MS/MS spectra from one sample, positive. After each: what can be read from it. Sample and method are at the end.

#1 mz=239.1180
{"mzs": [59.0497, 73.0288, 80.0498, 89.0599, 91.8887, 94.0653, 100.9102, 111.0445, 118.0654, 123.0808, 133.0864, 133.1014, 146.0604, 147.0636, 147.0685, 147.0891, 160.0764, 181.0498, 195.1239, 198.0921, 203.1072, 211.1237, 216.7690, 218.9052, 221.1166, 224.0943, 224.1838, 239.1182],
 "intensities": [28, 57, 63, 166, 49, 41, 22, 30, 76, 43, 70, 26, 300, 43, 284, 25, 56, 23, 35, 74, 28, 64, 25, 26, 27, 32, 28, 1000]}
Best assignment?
Probably not a sample metabolite as such: calcium adduct ion, CaC9H19N4O+. (p = 0.51). Elutes at 3.2 min.

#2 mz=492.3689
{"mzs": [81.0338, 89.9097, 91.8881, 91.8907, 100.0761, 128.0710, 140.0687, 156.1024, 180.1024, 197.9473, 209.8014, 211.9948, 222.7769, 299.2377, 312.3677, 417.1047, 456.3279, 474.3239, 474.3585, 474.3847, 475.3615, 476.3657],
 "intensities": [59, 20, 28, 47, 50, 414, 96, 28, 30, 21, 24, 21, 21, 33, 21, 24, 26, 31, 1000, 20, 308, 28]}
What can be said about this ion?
Ion C29H50NO5+, likely [M+H]+ of C29H49NO5; structure open. Class: Steroids and steroid derivatives. (p = 0.88). Elutes at 3.2 min.
Peaks:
- 81.0338 = C5H5O+
- 100.0761 = C5H10NO+
- 128.0710 = C6H10NO2+
- 474.3585 = C29H48NO4+ loss of H2O

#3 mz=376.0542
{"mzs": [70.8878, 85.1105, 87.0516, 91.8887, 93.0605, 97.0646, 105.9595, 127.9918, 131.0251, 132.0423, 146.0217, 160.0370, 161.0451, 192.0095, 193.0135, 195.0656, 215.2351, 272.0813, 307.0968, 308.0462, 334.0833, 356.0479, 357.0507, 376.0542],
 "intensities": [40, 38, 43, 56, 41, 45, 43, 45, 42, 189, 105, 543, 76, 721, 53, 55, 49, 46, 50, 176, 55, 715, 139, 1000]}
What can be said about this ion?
[M+Na]+ of C15H13F2N3O3S, probably 4'-O-Demethyl pantoprazole sulfide, COc1c(CSc2nc3ccc(OC(F)F)cc3[nH]2)[nH]ccc1=O. Class: Benzimidazoles. (p = 0.74). Elutes at 3.2 min.
Peaks:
- 97.0646 = C6H9O+
- 105.9595 = CNO3S+
- 132.0423 = C6H7NNaO+
- 146.0217 = C6H5NNaO2+
- 160.0370 = C7H7NNaO2+
- 161.0451 = C7H8NNaO2+•
- 272.0813 = C12H12FN3NaO2+
- 308.0462 = C14H11N3NaO2S+ loss of CH2F2O
- 356.0479 = C15H12FN3NaO3S+ loss of HF
- 376.0542 = precursor
Candidates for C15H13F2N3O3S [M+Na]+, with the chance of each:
- 4'-O-Demethyl pantoprazole sulfide, COc1c(CSc2nc3ccc(OC(F)F)cc3[nH]2)[nH]ccc1=O: 0.74
- COc1c[nH]c(CSc2nc3ccc(OC(F)F)cc3[nH]2)cc1=O (in silico): 0.03
- none of these: 0.23

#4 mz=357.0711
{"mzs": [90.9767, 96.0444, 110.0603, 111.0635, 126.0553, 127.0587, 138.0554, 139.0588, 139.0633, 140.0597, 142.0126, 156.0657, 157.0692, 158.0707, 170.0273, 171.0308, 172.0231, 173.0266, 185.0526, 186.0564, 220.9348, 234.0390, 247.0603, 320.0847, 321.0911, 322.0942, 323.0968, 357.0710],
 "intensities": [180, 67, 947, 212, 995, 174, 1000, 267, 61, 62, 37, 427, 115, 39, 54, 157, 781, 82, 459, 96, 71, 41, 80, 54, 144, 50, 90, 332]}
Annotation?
Tentative formulas, best first: C18H14FN2O3S+ (72% of fragment height). If right, neutral C18H13FN2O3S, [M+H]+. Under C18H14FN2O3S+: fragments: 247.0603 C14H12FOS+, 234.0390 C12H9FNOS+, 172.0231 C7H7FNOS+, 170.0273 C7H8NO2S+, 138.0554 C7H8NO2+, 126.0553 C6H8NO2+, 110.0603 C6H8NO+, 96.0444 C5H6NO+. Elutes at 3.2 min.

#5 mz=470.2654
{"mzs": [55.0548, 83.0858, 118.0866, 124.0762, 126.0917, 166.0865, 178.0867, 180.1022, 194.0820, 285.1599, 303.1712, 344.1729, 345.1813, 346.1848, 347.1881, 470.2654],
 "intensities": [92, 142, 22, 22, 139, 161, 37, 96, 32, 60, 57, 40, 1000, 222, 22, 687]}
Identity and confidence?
Ion formula probably C26H36N3O5+. Possibly formed in the source. (p = 0.85). Elutes at 3.2 min.
Peaks:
- 55.0548 = C4H7+
- 83.0858 = C6H11+
- 126.0917 = C7H12NO+
- 166.0865 = C9H12NO2+
- 180.1022 = C10H14NO2+
- 285.1599 = C17H21N2O2+
- 303.1712 = C17H23N2O3+
- 345.1813 = C19H25N2O4+
- 470.2654 = precursor

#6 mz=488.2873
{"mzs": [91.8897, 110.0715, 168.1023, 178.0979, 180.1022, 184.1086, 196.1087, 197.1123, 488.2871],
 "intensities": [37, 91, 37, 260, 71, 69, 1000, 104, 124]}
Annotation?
Tentative formulas, best first: C25H38N5O5+ (78% of fragment height). Low-mass fragments fit 110.0715 C5H8N3+. Elutes at 3.2 min.

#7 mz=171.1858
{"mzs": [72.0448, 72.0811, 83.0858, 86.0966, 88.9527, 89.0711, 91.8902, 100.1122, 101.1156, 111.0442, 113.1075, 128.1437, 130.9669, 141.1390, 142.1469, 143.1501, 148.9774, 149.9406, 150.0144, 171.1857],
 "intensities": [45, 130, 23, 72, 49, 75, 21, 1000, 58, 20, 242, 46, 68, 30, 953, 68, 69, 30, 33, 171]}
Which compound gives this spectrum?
Ion C10H23N2+, likely [M+H]+ of C10H22N2; structure open. (p = 0.89). Elutes at 3.3 min.
Peaks:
- 72.0811 = C4H10N+ loss of C6H13N
- 86.0966 = C5H12N+ loss of C5H11N
- 100.1122 = C6H14N+ loss of C4H9N
- 113.1075 = C6H13N2+ loss of C4H10
- 128.1437 = C8H18N+ loss of C2H5N
- 171.1857 = precursor
Candidates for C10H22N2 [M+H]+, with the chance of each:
- N,N,N',N'-tetraethylethene-1,2-diamine, CCN(C=CN(CC)CC)CC: 0.17
- none of these: 0.83

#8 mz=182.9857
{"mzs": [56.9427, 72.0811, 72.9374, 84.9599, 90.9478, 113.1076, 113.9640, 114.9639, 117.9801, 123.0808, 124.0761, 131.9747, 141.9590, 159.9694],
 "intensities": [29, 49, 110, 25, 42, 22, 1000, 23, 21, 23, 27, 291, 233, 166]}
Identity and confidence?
Likely inorganic or metal-containing ion. (p = 0.80). Elutes at 3.3 min.

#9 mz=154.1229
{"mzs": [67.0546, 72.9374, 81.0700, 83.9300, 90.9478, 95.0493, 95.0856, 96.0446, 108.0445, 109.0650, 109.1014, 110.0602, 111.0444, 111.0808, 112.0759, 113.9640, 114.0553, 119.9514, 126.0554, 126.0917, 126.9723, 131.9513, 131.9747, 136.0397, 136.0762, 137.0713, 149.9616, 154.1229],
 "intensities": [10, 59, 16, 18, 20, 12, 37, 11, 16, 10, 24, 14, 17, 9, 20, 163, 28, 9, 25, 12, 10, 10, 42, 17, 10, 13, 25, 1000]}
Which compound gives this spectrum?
Ion formula probably C9H16NO+. Elutes at 3.3 min.

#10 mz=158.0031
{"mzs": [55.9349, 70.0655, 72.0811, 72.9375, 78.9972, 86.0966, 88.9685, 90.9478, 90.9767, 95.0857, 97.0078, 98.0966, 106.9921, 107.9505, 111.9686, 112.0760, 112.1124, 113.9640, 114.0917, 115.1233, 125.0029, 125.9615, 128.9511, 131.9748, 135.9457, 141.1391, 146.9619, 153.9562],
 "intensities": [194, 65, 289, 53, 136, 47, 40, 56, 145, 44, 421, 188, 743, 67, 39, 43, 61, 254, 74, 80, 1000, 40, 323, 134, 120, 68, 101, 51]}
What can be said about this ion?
Unassigned. Elutes at 3.3 min.

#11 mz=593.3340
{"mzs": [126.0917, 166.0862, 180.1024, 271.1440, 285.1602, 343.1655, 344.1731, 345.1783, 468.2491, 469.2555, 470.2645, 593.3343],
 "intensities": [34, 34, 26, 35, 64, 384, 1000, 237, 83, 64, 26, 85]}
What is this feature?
Ion C33H45N4O6+, likely [M+H]+ of C33H44N4O6; structure open. Class: Tetrapyrroles and derivatives. (p = 0.73). Elutes at 3.3 min.
Peaks:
- 285.1602 = C17H21N2O2+
- 343.1655 = C19H23N2O4+
- 344.1731 = C19H24N2O4+•
- 468.2491 = C26H34N3O5+
- 593.3343 = precursor
Candidates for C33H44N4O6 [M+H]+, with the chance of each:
- CCC1=C(C)C(Cc2[nH]c(C=C3N=C(CC4NC(=O)C(C)C4CC)C(C)=C3CCC(=O)O)c(CCC(=O)O)c2C)NC1=O (in silico): 0.16
- none of these: 0.84

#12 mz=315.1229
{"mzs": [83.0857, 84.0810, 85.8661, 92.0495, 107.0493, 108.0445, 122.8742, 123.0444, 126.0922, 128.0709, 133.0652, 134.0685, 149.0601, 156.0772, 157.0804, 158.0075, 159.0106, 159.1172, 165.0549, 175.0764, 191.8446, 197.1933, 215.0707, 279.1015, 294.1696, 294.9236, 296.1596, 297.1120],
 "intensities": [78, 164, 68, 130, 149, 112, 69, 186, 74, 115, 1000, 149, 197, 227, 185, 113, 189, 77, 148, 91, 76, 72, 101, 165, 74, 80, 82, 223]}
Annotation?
Precursor loses H2O to 297.1120, 2 H2O to 279.1015. Low-mass fragments fit 159.1172 C12H15+, 156.0772 C6H10N3O2+, 128.0709 C6H10NO2+, 123.0444 C7H7O2+, 108.0445 C6H6NO+, 107.0493 C7H7O+, 92.0495 C6H6N+, 84.0810 C5H10N+, 83.0857 C6H11+. Elutes at 3.4 min.

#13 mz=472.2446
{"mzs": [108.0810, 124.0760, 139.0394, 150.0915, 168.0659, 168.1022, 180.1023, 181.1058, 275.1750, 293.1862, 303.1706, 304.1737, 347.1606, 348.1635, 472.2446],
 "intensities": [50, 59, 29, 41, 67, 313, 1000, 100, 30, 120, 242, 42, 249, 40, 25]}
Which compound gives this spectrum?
Ion formula probably C25H34N3O6+. (p = 0.60). Elutes at 3.4 min.
Peaks:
- 108.0810 = C7H10N+
- 124.0760 = C7H10NO+
- 150.0915 = C9H12NO+
- 168.0659 = C8H10NO3+
- 168.1022 = C9H14NO2+
- 180.1023 = C10H14NO2+
- 293.1862 = C16H25N2O3+
- 303.1706 = C17H23N2O3+
- 347.1606 = C18H23N2O5+
- 472.2446 = precursor

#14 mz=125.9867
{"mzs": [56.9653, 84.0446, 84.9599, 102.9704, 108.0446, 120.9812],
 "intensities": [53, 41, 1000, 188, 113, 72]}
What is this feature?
Probably not a sample metabolite as such: calcium adduct ion, CaC3H4NO2+. (p = 0.65). Elutes at 3.4 min.

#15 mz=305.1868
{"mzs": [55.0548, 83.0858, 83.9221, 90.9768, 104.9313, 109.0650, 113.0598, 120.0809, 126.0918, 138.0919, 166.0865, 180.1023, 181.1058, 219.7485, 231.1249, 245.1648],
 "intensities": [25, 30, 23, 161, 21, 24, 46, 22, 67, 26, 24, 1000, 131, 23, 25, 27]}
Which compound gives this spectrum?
Tentative formulas, best first: C17H25N2O3+ (61% of fragment height). Low-mass fragments fit 126.0918 C7H12NO+. Elutes at 3.5 min.

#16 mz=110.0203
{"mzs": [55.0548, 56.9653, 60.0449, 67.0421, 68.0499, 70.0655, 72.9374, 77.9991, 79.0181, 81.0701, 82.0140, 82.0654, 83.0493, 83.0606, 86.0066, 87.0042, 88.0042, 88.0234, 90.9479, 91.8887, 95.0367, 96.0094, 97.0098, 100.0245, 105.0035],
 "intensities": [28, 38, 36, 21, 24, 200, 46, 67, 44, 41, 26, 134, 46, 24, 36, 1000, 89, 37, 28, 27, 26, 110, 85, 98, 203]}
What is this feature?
Probably not a sample metabolite as such: magnesium adduct ion, MgC2H4N3O+. (p = 0.91). Elutes at 3.5 min.

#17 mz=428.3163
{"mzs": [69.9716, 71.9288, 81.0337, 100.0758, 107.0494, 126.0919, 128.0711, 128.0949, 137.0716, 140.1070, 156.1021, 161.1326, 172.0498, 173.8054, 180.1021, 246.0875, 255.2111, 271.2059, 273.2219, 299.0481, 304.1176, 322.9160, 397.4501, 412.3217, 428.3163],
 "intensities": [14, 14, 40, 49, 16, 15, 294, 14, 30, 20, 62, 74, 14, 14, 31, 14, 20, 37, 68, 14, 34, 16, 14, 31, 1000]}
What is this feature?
Ion formula probably C27H42NO3+. (p = 0.65). Elutes at 3.5 min.
Peaks:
- 81.0337 = C5H5O+
- 100.0758 = C5H10NO+
- 107.0494 = C7H7O+
- 126.0919 = C7H12NO+
- 128.0711 = C6H10NO2+
- 140.1070 = C8H14NO+
- 156.1021 = C8H14NO2+
- 161.1326 = C12H17+
- 180.1021 = C10H14NO2+
- 255.2111 = C19H27+
- 271.2059 = C19H27O+
- 273.2219 = C19H29O+
- 428.3163 = precursor

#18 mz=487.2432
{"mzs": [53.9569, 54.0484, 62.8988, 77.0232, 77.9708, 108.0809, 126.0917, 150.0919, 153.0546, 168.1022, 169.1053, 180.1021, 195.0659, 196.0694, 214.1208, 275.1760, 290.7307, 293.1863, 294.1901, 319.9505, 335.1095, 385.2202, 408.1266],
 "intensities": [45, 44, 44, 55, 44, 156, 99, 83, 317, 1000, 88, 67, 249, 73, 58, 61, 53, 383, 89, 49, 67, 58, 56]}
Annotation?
Low-mass fragments fit 153.0546 C8H9O3+, 150.0919 C9H12NO+, 126.0917 C7H12NO+, 108.0809 C7H10N+, 77.0232 C2H5O3+. Elutes at 3.5 min.

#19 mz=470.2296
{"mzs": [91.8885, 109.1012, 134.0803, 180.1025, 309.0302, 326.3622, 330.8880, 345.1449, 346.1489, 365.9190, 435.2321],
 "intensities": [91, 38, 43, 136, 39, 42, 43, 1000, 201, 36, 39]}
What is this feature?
Ion C25H32N3O6+, likely [M+H]+ of C25H31N3O6; structure open. Another ion of the same compound would help confirm this. (p = 0.73). Elutes at 3.5 min.
Peaks:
- 180.1025 = C10H14NO2+
- 345.1449 = C18H21N2O5+

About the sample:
Species: Homo sapiens
Acquired on: Q Exactive
Preparation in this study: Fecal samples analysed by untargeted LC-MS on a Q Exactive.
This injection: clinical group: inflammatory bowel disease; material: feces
Study: IBD Stool Samples Metabolomics
Repository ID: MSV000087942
